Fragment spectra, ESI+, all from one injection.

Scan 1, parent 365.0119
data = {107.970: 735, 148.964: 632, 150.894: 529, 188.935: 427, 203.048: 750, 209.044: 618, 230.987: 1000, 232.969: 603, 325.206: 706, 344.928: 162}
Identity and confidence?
Reads as inorganic or metal-containing ion. Estimated probability 0.65. It comes off at 174 s.

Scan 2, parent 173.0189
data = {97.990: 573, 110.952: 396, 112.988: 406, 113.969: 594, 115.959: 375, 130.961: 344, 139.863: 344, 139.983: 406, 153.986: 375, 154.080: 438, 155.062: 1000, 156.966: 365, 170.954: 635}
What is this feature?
Reads as inorganic or metal-containing ion. Estimated probability 0.65. It comes off at 305 s.

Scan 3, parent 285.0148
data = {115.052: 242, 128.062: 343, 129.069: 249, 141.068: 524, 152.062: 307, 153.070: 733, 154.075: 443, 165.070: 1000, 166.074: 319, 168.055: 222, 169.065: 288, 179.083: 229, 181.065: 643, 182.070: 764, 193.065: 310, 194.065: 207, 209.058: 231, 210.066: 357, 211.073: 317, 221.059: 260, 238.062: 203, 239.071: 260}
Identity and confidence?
Probably not a sample metabolite as such: calcium adduct ion, CaC7H12NO7Na+. Estimated probability 0.52. It comes off at 330 s.

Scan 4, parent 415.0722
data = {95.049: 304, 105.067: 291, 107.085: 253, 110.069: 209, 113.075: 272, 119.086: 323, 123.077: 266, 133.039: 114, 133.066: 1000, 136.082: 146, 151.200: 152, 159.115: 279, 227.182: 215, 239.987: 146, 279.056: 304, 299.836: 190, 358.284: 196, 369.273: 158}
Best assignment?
Ion formula probably C23H21Cl2OS+. A better scan would help confirm this. Some main peaks are unassigned, so the spectrum may be mixed. It comes off at 344 s.

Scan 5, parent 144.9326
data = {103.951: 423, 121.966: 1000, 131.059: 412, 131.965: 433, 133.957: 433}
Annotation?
Reads as inorganic or metal-containing ion. Estimated probability 0.80. It comes off at 396 s.

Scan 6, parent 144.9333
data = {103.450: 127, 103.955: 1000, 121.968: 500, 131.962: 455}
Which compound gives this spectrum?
Reads as inorganic or metal-containing ion. Estimated probability 0.80. It comes off at 439 s.

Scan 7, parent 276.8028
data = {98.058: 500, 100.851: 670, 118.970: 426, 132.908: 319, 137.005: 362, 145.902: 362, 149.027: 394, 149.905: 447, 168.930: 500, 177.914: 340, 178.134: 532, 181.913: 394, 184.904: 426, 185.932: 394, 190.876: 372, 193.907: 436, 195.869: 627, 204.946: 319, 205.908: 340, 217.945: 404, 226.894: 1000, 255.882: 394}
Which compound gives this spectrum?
Reads as inorganic or metal-containing ion. Estimated probability 0.65. It comes off at 580 s.

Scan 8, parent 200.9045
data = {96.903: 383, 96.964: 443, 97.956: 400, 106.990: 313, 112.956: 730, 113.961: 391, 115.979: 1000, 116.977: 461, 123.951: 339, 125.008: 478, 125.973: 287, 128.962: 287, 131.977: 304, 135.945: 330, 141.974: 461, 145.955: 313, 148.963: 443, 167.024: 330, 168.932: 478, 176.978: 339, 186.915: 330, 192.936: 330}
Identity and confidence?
Reads as inorganic or metal-containing ion. Estimated probability 0.65. It comes off at 581 s.

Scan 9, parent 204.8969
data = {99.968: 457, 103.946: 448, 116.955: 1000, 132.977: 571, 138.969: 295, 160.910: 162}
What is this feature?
Reads as inorganic or metal-containing ion. Estimated probability 0.65. It comes off at 581 s.

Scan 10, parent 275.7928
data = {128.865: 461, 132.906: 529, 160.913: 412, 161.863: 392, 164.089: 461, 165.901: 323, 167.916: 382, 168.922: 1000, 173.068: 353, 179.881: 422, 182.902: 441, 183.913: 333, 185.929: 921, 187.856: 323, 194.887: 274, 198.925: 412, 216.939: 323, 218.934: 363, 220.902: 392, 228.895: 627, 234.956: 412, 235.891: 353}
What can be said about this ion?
Reads as inorganic or metal-containing ion. Estimated probability 0.65. It comes off at 583 s.

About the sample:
Instrument: maXis
Sample: method: Bruker maXis qTOF, C18, positive ESI, data-dependent MS/MS; run type: standard; material: N-methyl-metacryloyl-lupinine; extract: methanol
Study: Pretwick Phytochemical Library (NIH)
